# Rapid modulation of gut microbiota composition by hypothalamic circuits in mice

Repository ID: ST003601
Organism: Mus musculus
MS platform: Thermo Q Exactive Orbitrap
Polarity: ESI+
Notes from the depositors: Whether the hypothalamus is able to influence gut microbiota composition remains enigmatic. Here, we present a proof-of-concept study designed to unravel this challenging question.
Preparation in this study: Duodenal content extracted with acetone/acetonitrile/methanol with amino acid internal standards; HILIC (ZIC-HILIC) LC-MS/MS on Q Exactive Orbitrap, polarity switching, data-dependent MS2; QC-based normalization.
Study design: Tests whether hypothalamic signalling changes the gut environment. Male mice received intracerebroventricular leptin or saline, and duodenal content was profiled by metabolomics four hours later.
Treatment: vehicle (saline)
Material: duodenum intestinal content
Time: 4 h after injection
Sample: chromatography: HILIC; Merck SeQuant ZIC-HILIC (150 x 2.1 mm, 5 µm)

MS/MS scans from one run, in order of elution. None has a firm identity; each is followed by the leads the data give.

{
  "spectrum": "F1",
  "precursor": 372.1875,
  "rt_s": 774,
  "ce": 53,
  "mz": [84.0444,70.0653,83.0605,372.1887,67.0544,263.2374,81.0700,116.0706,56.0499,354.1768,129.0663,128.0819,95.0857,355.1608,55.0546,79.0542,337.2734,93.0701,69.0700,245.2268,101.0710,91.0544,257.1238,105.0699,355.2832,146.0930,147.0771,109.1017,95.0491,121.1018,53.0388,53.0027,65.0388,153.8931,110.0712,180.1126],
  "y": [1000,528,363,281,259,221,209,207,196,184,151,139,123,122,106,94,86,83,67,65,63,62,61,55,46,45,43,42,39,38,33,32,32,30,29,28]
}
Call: Tentative composition C15H26N5O6+. Estimated probability 0.80.
Possible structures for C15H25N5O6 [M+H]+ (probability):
38% Gln-Gln-Pro, NC(=O)CCC(N)C(=O)NC(CCC(N)=O)C(=O)N1CCCC1C(=O)O
15% Gln-Pro-Gln, NC(=O)CCC(N)C(=O)N1CCCC1C(=O)NC(CCC(N)=O)C(=O)O
47% something else
Peak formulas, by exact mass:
372.1887 = C15H26N5O6+ precursor
355.1608 = C15H23N4O6+ (loss of NH3)
354.1768 = C15H24N5O5+ (loss of H2O)
257.1238 = C10H17N4O4+
147.0771 = C5H11N2O3+
146.0930 = C5H12N3O2+
129.0663 = C5H9N2O2+
128.0819 = C5H10N3O+
116.0706 = C5H10NO2+
109.1017 = C8H13+
105.0699 = C8H9+
101.0710 = C4H9N2O+
95.0857 = C7H11+
93.0701 = C7H9+
91.0544 = C7H7+
84.0444 = C4H6NO+
83.0605 = C4H7N2+
81.0700 = C6H9+
79.0542 = C6H7+
70.0653 = C4H8N+
69.0700 = C5H9+
67.0544 = C5H7+
56.0499 = C3H6N+
55.0546 = C4H7+

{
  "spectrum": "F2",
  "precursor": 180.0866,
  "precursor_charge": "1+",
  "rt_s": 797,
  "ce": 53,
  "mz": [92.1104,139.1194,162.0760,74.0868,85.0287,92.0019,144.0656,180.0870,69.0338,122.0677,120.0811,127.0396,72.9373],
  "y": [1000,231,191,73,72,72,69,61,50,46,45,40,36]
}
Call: The ion is C6H14NO5+. Much of the strong signal is not assigned to this ion.

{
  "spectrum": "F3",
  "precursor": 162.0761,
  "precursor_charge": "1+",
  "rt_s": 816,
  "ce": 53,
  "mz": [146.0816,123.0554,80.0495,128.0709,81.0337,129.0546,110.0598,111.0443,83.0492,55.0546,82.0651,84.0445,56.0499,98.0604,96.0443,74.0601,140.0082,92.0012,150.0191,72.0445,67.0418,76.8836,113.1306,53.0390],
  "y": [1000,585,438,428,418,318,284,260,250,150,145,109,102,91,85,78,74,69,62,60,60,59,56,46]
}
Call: The ion is C6H12NO4+. A better scan would help confirm this.

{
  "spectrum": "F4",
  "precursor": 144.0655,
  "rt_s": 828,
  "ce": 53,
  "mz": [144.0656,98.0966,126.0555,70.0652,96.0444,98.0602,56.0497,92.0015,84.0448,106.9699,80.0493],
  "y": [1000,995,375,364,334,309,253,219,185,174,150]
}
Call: The ion is C6H10NO3+. Estimated probability 0.99.
Peak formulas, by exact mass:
144.0656 = C6H10NO3+ precursor
126.0555 = C6H8NO2+ (loss of H2O)
98.0602 = C5H8NO+ (loss of CH2O2)
96.0444 = C5H6NO+ (loss of CH4O2)
84.0448 = C4H6NO+ (loss of C2H4O2)
80.0493 = C5H6N+ (loss of CH2O2 + H2O)
70.0652 = C4H8N+ (loss of C2H2O3)
56.0497 = C3H6N+ (loss of C3H4O3)

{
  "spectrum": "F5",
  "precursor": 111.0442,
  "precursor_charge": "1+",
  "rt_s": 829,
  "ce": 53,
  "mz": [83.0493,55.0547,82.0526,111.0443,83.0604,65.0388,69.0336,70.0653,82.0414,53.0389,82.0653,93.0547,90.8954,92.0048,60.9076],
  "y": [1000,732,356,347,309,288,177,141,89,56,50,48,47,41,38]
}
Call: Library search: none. Formula: undetermined. Losses from the precursor: CO to 83.0493, C2H2O to 69.0336, CH2O2 to 65.0388. Fragments with one fitting formula: 83.0493 C5H7O+, 69.0336 C4H5O+, 65.0388 C5H5+, 55.0547 C4H7+, 53.0389 C4H5+.

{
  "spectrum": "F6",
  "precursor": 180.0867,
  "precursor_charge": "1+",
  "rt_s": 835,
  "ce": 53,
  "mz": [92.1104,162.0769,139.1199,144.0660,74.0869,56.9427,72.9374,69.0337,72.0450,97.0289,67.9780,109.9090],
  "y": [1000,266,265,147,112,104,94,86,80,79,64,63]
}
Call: The ion is C6H14NO5+. Much of the strong signal is not assigned to this ion.

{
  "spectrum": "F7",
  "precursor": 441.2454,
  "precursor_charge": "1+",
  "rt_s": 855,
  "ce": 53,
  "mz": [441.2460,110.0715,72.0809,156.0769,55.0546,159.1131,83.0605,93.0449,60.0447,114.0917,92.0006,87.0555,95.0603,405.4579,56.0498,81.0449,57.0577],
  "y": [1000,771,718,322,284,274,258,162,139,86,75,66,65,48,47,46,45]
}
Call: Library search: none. Tentative formulas, best first: C19H33N6O6+, score 0.60. The first would be C19H32N6O6 as [M+H]+. Assuming C19H33N6O6+: main product ions: 159.1131 C7H15N2O2+, 156.0769 C6H10N3O2+, 114.0917 C6H12NO+, 110.0715 C5H8N3+, 95.0603 C5H7N2+, 93.0449 C5H5N2+, 87.0555 C3H7N2O+, 83.0605 C4H7N2+, 81.0449 C4H5N2+, 72.0809 C4H10N+, 60.0447 C2H6NO+, 56.0498 C3H6N+, 55.0546 C4H7+.

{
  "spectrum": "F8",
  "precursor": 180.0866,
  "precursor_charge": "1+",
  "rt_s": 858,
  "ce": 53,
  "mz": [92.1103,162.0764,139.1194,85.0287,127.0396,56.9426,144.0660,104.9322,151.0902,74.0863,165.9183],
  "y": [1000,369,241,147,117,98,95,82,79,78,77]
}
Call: The ion is C6H14NO5+. Much of the strong signal is not assigned to this ion.

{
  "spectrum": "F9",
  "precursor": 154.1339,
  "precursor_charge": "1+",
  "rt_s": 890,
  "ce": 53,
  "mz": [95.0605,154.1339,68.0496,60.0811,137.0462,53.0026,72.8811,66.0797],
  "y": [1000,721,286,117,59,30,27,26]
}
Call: [M]+ of C8H16N3; best candidate, uncertain: 2-(1H-imidazol-5-yl)ethyl-trimethylazanium, C[N+](C)(C)CCc1cnc[nH]1. Estimated probability 0.63.
Possible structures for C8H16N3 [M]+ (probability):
63% 2-(1H-imidazol-5-yl)ethyl-trimethylazanium, C[N+](C)(C)CCc1cnc[nH]1
37% something else
Peak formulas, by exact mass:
154.1339 = C8H16N3+ precursor
95.0605 = C5H7N2+ (loss of C3H9N)
68.0496 = C4H6N+ (loss of C4H10N2)
60.0811 = C3H10N+ (loss of C5H6N2)

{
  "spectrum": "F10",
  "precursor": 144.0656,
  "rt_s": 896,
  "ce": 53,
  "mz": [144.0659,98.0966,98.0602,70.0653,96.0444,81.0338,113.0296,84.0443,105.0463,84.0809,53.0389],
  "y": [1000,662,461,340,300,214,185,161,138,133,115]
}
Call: The ion is C6H10NO3+. Estimated probability 0.99.
Peak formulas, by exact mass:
144.0659 = C6H10NO3+ precursor
98.0602 = C5H8NO+ (loss of CH2O2)
96.0444 = C5H6NO+ (loss of CH4O2)
84.0443 = C4H6NO+ (loss of C2H4O2)
81.0338 = C5H5O+ (loss of CH5NO2)
70.0653 = C4H8N+ (loss of C2H2O3)
53.0389 = C4H5+ (loss of C2H5NO3)

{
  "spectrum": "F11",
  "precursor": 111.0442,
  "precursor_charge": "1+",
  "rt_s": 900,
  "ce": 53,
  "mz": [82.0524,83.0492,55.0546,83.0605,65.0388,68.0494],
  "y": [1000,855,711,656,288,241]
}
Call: Tentative composition C6H7O2+.

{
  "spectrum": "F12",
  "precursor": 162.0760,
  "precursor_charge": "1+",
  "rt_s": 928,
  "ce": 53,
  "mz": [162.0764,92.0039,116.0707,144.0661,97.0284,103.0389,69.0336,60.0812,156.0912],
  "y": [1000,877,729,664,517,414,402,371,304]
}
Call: C6H12NO4+; most likely C6H11NO4 as [M+H]+. No structure assigned. Estimated probability 1.00.
Possible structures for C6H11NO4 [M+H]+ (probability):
7% Aminoadipate, NC(CCCC(=O)O)C(=O)O
3% CC(CC(N)C(=O)O)C(=O)O
90% something else
Peak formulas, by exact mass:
162.0764 = C6H12NO4+ precursor
144.0661 = C6H10NO3+ (loss of H2O)
116.0707 = C5H10NO2+ (loss of CH2O2)
103.0389 = C4H7O3+ (loss of C2H5NO)
97.0284 = C5H5O2+ (loss of CH7NO2)
69.0336 = C4H5O+ (loss of C2H7NO3)
60.0812 = C3H10N+

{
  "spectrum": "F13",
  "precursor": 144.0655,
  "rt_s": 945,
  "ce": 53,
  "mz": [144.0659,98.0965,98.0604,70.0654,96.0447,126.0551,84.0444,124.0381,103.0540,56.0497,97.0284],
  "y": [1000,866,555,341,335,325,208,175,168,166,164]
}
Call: The ion is C6H10NO3+. Estimated probability 0.99.
Peak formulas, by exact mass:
144.0659 = C6H10NO3+ precursor
126.0551 = C6H8NO2+ (loss of H2O)
98.0604 = C5H8NO+ (loss of CH2O2)
97.0284 = C5H5O2+ (loss of CH5NO)
96.0447 = C5H6NO+ (loss of CH4O2)
84.0444 = C4H6NO+ (loss of C2H4O2)
70.0654 = C4H8N+ (loss of C2H2O3)
56.0497 = C3H6N+ (loss of C3H4O3)

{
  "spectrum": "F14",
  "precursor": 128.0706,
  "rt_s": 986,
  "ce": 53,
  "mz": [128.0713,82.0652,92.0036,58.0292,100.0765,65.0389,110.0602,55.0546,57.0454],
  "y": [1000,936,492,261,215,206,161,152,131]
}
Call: C6H10NO2+; most likely C6H9NO2 as [M+H]+. No structure assigned. Estimated probability 0.89.
Possible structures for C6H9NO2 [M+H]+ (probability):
25% 2,3,4,5-tetrahydropyridine-2-carboxylic acid, O=C(O)C1CCCC=N1
5% 2-aminohex-5-ynoic acid, C#CCCC(N)C(=O)O
70% something else
Peak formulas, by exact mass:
128.0713 = C6H10NO2+ precursor
110.0602 = C6H8NO+ (loss of H2O)
100.0765 = C5H10NO+ (loss of CO)
82.0652 = C5H8N+ (loss of CH2O2)
65.0389 = C5H5+ (loss of CH5NO2)
58.0292 = C2H4NO+ (loss of C4H6O)
55.0546 = C4H7+ (loss of C2H3NO2)

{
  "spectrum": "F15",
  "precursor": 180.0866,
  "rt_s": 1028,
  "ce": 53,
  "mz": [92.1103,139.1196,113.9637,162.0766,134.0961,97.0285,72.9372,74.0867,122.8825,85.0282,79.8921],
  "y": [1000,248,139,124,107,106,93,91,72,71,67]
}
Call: The ion is C6H14NO5+. Another ion of the same compound would help confirm this. Much of the strong signal is not assigned to this ion.

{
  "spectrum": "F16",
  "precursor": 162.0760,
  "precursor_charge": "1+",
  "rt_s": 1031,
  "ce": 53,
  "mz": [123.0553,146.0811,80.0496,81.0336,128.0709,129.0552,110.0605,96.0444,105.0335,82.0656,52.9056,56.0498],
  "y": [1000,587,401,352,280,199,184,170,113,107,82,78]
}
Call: The ion is C6H12NO4+. A better scan would help confirm this.
